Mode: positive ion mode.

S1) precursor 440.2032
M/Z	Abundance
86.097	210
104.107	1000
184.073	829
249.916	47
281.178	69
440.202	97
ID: By mass alone: 104.107 C5H14NO+, 86.097 C5H12N+. Possible markers: 104.107 (choline). Formula: undetermined. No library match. RT 2.0 min.

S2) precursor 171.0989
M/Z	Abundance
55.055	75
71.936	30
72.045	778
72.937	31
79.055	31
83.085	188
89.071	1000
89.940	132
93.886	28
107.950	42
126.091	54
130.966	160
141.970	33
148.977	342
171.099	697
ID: By mass alone: 126.091 C7H12NO+. Formula: undetermined. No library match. RT 1.6 min.

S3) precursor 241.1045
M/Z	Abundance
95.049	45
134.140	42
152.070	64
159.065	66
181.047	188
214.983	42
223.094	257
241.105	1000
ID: Tentative composition C10H18NaO5+. A better scan would help confirm this. RT 2.0 min.
Assigned peaks: 241.105 C10H18NaO5+ (precursor); 223.094 C10H16NaO4+; 181.047 C7H10NaO4+; 159.065 C7H11O4+; 95.049 C6H7O+

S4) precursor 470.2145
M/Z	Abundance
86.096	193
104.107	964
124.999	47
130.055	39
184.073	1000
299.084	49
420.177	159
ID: Likely formula C19H36NO10P ([M+H]+, ion C19H37NO10P+). Class: Glycerophospholipids. RT 2.0 min.
Assigned peaks: 420.177 C18H31NO8P+; 184.073 C5H15NO4P+; 124.999 C2H6O4P+; 104.107 C5H14NO+; 86.096 C5H12N+

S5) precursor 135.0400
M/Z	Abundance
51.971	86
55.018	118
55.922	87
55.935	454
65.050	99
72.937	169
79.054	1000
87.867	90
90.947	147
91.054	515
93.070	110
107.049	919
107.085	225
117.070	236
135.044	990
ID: By mass alone: 79.054 C6H7+, 55.018 C3H3O+. Formula: undetermined. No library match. RT 1.9 min.

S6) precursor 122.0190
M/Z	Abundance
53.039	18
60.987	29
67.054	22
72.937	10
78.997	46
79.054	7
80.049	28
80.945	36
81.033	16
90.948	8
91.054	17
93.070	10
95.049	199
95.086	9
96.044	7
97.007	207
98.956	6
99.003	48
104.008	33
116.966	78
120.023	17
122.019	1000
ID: Neutral losses: H2O to 104.008. Formula: undetermined. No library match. RT 1.8 min.

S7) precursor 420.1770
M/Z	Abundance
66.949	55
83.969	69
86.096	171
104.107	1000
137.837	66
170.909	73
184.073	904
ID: By mass alone: 104.107 C5H14NO+, 86.096 C5H12N+. Possible markers: 104.107 (choline). Ranked ion formulas (unconfirmed): C18H31NO8P+ 0.19; C23H27NNaO5+ 0.09. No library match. RT 1.8 min.

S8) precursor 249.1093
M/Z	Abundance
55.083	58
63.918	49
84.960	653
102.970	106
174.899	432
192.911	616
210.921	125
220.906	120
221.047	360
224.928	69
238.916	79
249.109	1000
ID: Likely inorganic or metal-containing ion. RT 1.7 min.

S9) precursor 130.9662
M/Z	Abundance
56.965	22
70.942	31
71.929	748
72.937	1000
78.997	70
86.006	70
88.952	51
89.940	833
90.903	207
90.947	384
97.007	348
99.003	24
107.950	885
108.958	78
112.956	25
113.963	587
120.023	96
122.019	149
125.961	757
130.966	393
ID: Reads as iron adduct ion (FeC2H5NO2+). RT 1.8 min.

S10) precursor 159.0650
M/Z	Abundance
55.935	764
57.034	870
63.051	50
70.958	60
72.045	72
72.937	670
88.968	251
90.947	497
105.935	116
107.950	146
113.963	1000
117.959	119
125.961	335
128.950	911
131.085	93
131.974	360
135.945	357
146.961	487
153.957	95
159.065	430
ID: Tentative composition C7H11O4+. Much of the strong signal is not assigned to this ion. RT 1.6 min.

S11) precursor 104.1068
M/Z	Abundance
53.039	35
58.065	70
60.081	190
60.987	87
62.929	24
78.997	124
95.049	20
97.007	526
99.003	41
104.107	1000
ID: The ion is C5H14NO+. RT 1.5 min.

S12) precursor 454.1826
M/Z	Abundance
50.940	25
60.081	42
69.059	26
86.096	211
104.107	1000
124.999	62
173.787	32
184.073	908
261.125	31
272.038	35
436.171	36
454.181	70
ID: Tentative composition C18H33NO10P+. RT 1.9 min.
Assigned peaks: 454.181 C18H33NO10P+ (precursor); 184.073 C5H15NO4P+; 124.999 C2H6O4P+; 104.107 C5H14NO+; 86.096 C5H12N+; 60.081 C3H10N+

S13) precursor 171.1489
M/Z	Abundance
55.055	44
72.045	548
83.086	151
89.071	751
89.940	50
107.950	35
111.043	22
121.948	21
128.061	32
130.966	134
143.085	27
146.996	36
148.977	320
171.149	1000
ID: Likely formula C9H18N2O ([M+H]+, ion C9H19N2O+). RT 1.9 min.
Structure candidates for C9H18N2O [M+H]+, most likely first: 3-Cyclohexyl-1,1-dimethylurea, CN(C)C(=O)NC1CCCCC1: 0.49; none of these: 0.51
Assigned peaks: 171.149 C9H19N2O+ (precursor); 89.071 C3H9N2O+; 83.086 C6H11+; 72.045 C3H6NO+; 55.055 C4H7+

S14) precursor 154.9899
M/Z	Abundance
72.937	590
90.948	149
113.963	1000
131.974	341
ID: Likely inorganic or metal-containing ion. RT 1.7 min.

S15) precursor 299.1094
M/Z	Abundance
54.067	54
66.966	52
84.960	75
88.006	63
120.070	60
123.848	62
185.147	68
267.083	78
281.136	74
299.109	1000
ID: Tentative composition C12H20NaO7+. A better scan would help confirm this. RT 2.0 min.

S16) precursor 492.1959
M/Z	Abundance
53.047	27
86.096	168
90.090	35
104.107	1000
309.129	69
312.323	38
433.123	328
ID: Likely formula C19H36NO10P ([M+Na]+, ion C19H36NNaO10P+). Class: Glycerophospholipids. This ion alone may not settle the call. RT 2.0 min.
Assigned peaks: 433.123 C16H27NaO10P+; 104.107 C5H14NO+; 86.096 C5H12N+

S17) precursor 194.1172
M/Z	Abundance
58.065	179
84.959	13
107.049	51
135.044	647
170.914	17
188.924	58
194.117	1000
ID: [M]+ of C11H16NO2; best candidate, uncertain: (4-carboxyphenyl)methyl-trimethylazanium, C[N+](C)(C)Cc1ccc(C(=O)O)cc1. RT 1.6 min.
Structure candidates for C11H16NO2 [M]+, most likely first: (4-carboxyphenyl)methyl-trimethylazanium, C[N+](C)(C)Cc1ccc(C(=O)O)cc1: 0.57; (3-carboxyphenyl)methyl-trimethylazanium, C[N+](C)(C)Cc1cccc(C(=O)O)c1: 0.06; none of these: 0.37
Assigned peaks: 194.117 C11H16NO2+ (precursor); 135.044 C8H7O2+; 107.049 C7H7O+; 58.065 C3H8N+

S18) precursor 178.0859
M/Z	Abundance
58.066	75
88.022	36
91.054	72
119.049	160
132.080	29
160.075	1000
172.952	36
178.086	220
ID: Likely 5-Hydroxytryptophol, OCCc1c[nH]c2ccc(O)cc12 (C10H11NO2, [M+H]+). RT 1.9 min.
Structure candidates for C10H11NO2 [M+H]+, most likely first: 5-Hydroxytryptophol, OCCc1c[nH]c2ccc(O)cc12: 0.74; none of these: 0.26
Assigned peaks: 178.086 C10H12NO2+ (precursor); 160.075 C10H10NO+; 119.049 C8H7O+; 91.054 C7H7+; 58.066 C3H8N+

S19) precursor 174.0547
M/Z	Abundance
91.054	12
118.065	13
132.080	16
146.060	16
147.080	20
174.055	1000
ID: Likely formula C10H7NO2 ([M+H]+, ion C10H8NO2+). RT 1.9 min.
Assigned peaks: 174.055 C10H8NO2+ (precursor); 146.060 C9H8NO+; 118.065 C8H8N+; 91.054 C7H7+

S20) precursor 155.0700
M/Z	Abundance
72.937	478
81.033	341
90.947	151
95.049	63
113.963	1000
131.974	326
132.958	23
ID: The ion is C8H11O3+. Much of the strong signal is not assigned to this ion. RT 2.0 min.

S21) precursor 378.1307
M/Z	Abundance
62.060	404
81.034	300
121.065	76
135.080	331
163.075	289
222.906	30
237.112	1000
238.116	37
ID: Neutral losses: C2H8NO4P to 237.112. By mass alone: 135.080 C9H11O+, 121.065 C8H9O+, 81.034 C5H5O+, 62.060 C2H8NO+. Ranked ion formulas (unconfirmed): C15H25NO8P+ 0.20; C20H21NNaO5+ 0.17. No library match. RT 2.0 min.

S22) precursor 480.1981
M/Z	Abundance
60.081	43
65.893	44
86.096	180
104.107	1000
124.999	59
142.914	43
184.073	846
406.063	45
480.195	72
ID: By mass alone: 104.107 C5H14NO+, 86.096 C5H12N+. Possible markers: 104.107 (choline). Ranked ion formulas (unconfirmed): C25H31NNaO7+ 0.49; C20H35NO10P+ 0.44. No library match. RT 2.0 min.

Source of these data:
Organism: Mus musculus
Instrument: Q Exactive
Preparation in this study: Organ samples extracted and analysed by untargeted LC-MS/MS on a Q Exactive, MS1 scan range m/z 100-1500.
Sex: female
Title: ABX 3D Mouse Plates 22-28
